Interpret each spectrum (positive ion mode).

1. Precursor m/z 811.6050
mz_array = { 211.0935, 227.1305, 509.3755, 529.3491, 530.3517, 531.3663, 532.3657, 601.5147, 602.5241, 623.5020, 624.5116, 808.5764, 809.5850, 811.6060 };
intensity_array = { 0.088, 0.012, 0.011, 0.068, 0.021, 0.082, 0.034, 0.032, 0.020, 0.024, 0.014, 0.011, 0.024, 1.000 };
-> Tentative composition C48H84NaO8+. Another ion of the same compound would help confirm this. Estimated probability 0.66. RT = 745 s

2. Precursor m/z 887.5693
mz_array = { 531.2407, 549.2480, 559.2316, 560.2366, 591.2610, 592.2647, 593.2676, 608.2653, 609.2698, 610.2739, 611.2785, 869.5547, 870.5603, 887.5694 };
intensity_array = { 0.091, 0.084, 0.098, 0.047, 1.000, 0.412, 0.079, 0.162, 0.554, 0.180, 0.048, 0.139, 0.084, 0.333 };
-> Tentative composition C55H75N4O6+. This spectrum alone may not be enough to confirm it. Estimated probability 0.54. RT = 681 s.
Ranked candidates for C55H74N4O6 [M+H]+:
- Bacteriochlorophyll B, CC=C1c2cc3[nH]c4c(c3C)C(=O)C(C(=O)OC)c4c3nc(cc4[nH]c(cc(n2)C1C)c(C(C)=O)c4C)C(C)C3CCC(=O)OCC=C(C)CCCC(C)CCCC(C)CCCC(C)C (0.08)
- C=Cc1c2[nH]c(c1C)C=C1NC(=C3c4[nH]c(c(C)c4C(=O)C3C(=O)OC)C=c3[nH]c(c(C=O)c3CC)=C2)C(CCC(=O)OCC=C(C)CCCC(C)CCCC(C)CCCC(C)C)C1C (0.03)
- none of these (0.89)

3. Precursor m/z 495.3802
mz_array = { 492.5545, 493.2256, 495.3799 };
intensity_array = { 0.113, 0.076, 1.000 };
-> Ion formula C31H52NaO3+; adduct and structure open. Another ion of the same compound would help confirm this. RT = 684 s

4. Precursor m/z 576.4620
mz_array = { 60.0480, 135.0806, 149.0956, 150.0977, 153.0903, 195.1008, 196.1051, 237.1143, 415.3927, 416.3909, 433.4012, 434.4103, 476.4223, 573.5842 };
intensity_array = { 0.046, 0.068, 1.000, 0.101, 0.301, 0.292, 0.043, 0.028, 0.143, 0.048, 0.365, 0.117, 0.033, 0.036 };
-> Tentative composition C35H62NO5+. Estimated probability 0.66. RT = 678 s.
Ranked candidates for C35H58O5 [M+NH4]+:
- CC(=CCOC(=O)Oc1c(C)c(C)c2c(c1C)CCC(C)(CCCC(C)CCCC(C)CCCC(C)C)O2)CO (0.05)
- Cc1c(C)c2c(c(C)c1OC(=O)OCC1OC1(C)C)CCC(C)(CCCC(C)CCCC(C)CCCC(C)C)O2 (0.05)
- none of these (0.90)

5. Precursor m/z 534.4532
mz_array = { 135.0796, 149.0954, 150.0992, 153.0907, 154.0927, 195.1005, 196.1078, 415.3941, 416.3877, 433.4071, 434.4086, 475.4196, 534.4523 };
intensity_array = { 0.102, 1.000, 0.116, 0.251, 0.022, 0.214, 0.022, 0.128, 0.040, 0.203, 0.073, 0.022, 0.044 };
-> Candidate ion formulas, none certain: C33H60NO4+ (score 0.62, explains 63%). RT = 678 s

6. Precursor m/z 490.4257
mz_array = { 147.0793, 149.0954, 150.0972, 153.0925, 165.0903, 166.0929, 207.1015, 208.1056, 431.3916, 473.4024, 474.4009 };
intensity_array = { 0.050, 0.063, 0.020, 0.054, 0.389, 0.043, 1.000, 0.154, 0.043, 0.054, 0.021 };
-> Tentatively alpha-TOCHOPHERYL ACETATE, CC(=O)Oc1c(C)c(C)c2c(c1C)CCC(C)(CCCC(C)CCCC(C)CCCC(C)C)O2 or a related isomer (C31H52O3, [M+NH4]+). Class: Prenol lipids. Estimated probability 0.61. RT = 687 s.
Ranked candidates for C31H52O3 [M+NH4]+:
- alpha-TOCHOPHERYL ACETATE, CC(=O)Oc1c(C)c(C)c2c(c1C)CCC(C)(CCCC(C)CCCC(C)CCCC(C)C)O2 (0.61)
- CCCCCCCCCCCCCCCCC1(C)CCc2c(C)c(OC(C)=O)c(C)c(C)c2O1 (0.05)
- CC(=O)Oc1c(C)c(C)c2c(c1C)CCC(C)(CCCCC(C)CCCC(C)CCC(C)C)O2 (0.04)
- CCC(C)CCCC(C)CCCC(C)CCC1(C)CCc2c(C)c(OC(C)=O)c(C)c(C)c2O1 (0.03)
- CCC(CCCC(C)CCCC(C)C)CCC1(C)CCc2c(C)c(OC(C)=O)c(C)c(C)c2O1 (0.03)
- none of these (0.24)

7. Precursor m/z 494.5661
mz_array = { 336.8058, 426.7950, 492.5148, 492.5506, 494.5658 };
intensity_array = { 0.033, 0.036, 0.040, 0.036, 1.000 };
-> Tentative composition C34H72N+. RT = 787 s

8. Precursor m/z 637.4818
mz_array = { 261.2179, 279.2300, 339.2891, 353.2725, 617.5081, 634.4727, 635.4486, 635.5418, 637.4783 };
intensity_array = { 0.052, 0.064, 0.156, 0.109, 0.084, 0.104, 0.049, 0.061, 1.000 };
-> Tentative composition C39H66NaO5+. Another ion of the same compound would help confirm this. RT = 671 s

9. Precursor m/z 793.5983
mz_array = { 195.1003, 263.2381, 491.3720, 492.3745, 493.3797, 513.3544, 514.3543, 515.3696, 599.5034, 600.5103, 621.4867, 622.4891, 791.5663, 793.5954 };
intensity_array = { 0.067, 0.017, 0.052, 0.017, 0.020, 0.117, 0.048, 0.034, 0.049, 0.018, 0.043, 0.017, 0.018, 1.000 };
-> C48H82NaO7+; most likely C48H82O7 as [M+Na]+. No structure assigned. Estimated probability 0.79. RT = 747 s

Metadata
Source given for the study: food metagenome
MS platform: maXis
Study design: Grain, plant, animal-feed and complex food samples from the Global FoodOmics project were profiled by untargeted LC-MS/MS. The design is a survey of many different foods with no intervention.
Run details: material: Grain_mixtures_zoo_foods_soy_base; method: C18 RP-UHPLC, positive mode LC-MS/MS, Bruker maXis Impact; extract: ethanol; food description: mazuri wild herbivore boost supplement 35
Title: GFOP - Food - Plate22 grain complex
